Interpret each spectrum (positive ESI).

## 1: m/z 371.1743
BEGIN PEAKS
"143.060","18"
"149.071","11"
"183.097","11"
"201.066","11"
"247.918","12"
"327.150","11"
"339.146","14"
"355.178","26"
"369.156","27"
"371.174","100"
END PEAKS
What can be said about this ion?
By mass alone: 143.060 C9H7N2+. RT = 2.9 min

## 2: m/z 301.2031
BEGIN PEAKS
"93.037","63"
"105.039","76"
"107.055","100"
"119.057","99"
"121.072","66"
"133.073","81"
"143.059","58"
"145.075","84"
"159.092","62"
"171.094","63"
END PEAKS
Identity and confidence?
Unknown. RT = 2.9 min

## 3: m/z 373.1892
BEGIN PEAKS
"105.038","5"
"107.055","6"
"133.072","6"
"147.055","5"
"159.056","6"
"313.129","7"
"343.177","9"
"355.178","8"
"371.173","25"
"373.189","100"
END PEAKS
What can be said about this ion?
Neutral losses: H2O to 355.178, CH2O to 343.177. RT = 2.9 min

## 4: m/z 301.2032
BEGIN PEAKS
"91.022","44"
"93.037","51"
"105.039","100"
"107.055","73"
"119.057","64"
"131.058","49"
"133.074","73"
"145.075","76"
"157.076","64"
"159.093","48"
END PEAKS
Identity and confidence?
By mass alone: 157.076 C10H9N2+. RT = 2.9 min

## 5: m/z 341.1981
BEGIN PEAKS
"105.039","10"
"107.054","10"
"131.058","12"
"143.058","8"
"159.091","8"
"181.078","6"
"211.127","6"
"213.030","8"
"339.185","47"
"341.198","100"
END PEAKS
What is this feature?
Best ion formula, uncertain: C18H29O6+. Possibly formed in the source. RT = 2.9 min

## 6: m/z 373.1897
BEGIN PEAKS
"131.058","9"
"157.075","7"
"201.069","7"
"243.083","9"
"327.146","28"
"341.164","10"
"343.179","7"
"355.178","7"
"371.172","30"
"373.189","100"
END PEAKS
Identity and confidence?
Neutral losses: H2O to 355.178, CH2O to 343.179, CH4O to 341.164, C2H6O to 327.146. Formula candidates: C17H30N2O5P+ 0.12. RT = 3.0 min

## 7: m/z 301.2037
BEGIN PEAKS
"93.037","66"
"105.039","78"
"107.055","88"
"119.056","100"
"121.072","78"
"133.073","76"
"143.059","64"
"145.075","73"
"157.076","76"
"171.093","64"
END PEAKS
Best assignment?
By mass alone: 157.076 C10H9N2+, 145.075 C9H9N2+. RT = 3.0 min

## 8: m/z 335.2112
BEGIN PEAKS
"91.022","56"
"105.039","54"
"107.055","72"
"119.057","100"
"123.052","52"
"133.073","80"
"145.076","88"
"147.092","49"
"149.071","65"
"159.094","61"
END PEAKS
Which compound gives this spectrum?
By mass alone: 145.076 C9H9N2+. RT = 3.0 min

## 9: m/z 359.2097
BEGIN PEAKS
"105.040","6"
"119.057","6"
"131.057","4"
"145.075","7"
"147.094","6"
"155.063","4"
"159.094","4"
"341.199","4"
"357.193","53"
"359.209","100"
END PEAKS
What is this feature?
Formula candidates: C17H32N2O4P+ 0.14. RT = 3.0 min

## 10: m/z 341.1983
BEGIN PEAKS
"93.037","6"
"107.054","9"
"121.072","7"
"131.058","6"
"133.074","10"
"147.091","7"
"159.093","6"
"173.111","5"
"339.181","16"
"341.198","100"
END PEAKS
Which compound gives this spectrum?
Unknown. RT = 3.0 min

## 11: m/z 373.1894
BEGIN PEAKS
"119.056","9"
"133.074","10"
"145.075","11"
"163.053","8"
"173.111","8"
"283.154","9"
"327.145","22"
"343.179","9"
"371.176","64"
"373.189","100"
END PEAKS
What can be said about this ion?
Neutral losses: CH2O to 343.179. RT = 3.0 min

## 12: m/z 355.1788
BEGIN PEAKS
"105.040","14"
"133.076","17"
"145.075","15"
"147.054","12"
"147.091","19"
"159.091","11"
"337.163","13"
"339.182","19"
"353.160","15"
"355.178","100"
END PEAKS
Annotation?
By mass alone: 133.076 C8H9N2+. Formula candidates: C17H28N2O4P+ 0.09. RT = 3.0 min

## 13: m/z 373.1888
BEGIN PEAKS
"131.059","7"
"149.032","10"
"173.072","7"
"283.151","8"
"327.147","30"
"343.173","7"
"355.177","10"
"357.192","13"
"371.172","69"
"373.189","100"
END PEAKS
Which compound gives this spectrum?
Neutral losses: H2O to 355.177, C2H6O to 327.147. RT = 3.0 min

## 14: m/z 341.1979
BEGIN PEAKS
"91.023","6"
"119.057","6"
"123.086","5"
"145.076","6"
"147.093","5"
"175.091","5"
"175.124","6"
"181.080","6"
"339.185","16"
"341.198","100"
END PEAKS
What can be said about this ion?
By mass alone: 145.076 C9H9N2+. RT = 3.1 min

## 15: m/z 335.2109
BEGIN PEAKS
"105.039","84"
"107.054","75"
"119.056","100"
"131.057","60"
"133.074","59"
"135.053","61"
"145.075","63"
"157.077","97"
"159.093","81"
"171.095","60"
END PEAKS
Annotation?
Unassigned. RT = 3.1 min

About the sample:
Species: Sarcophyton glaucum
Acquired on: maXis
Preparation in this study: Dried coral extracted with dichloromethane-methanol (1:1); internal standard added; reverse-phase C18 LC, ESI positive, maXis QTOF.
Material: soft coral tissue, dried
Genotype: clade F
Latitude and longitude as deposited: 7.27 N, 134.53 E
Method: C18 reverse phase, ESI positive, maXis
Extract: dichloromethane-methanol (1:1)
Study: Sarcophyton coral samples from Palau
